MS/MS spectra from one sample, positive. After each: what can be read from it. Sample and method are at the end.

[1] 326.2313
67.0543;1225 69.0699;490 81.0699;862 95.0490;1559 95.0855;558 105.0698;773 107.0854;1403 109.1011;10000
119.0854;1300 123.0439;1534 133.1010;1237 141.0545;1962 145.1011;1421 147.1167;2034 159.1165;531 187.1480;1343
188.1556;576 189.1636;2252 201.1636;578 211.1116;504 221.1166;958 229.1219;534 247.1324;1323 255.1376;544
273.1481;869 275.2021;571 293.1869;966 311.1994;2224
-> Ion formula probably C18H32NO4+. Retention 316 s.
Peaks:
- 201.1636: C15H21+
- 189.1636: C14H21+
- 159.1165: C12H15+
- 147.1167: C11H15+
- 145.1011: C11H13+
- 141.0545: C7H9O3+
- 133.1010: C10H13+
- 123.0439: C7H7O2+
- 119.0854: C9H11+
- 109.1011: C8H13+
- 107.0854: C8H11+
- 105.0698: C8H9+
- 95.0855: C7H11+
- 95.0490: C6H7O+
- 81.0699: C6H9+
- 69.0699: C5H9+
- 67.0543: C5H7+

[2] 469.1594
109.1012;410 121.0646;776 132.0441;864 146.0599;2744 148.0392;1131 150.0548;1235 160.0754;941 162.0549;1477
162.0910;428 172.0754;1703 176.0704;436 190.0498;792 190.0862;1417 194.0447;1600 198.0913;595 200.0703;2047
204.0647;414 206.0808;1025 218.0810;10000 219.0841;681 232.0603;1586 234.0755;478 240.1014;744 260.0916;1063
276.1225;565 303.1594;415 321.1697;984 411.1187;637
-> C24H25N2O8+; most likely C24H24N2O8 as [M+H]+. No structure assigned. Retention 319 s.
Peaks:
- 411.1187: C21H19N2O7+
- 276.1225: C15H18NO4+
- 260.0916: C14H14NO4+
- 240.1014: C15H14NO2+
- 234.0755: C12H12NO4+
- 232.0603: C12H10NO4+
- 218.0810: C12H12NO3+
- 206.0808: C11H12NO3+
- 204.0647: C11H10NO3+
- 200.0703: C12H10NO2+
- 198.0913: C13H12NO+
- 194.0447: C9H8NO4+
- 190.0862: C11H12NO2+
- 190.0498: C10H8NO3+
- 176.0704: C10H10NO2+
- 172.0754: C11H10NO+
- 162.0910: C10H12NO+
- 162.0549: C9H8NO2+
- 160.0754: C10H10NO+
- 150.0548: C8H8NO2+
- 148.0392: C8H6NO2+
- 146.0599: C9H8NO+
- 132.0441: C8H6NO+
- 121.0646: C8H9O+
- 109.1012: C8H13+

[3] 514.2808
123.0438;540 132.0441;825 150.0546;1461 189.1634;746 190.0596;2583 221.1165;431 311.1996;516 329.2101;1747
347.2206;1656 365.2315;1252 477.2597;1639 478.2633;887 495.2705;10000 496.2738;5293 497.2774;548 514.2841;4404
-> Ion formula probably C29H40NO7+. A better scan would help confirm this. Retention 310 s.

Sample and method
Species: Alternaria
Mass spectrometer: Q Exactive
Run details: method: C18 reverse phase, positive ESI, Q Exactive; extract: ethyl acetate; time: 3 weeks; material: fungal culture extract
Title: Chemical and Genetic Fungal Diversity
Keywords: LCMS, ALTERNARIA
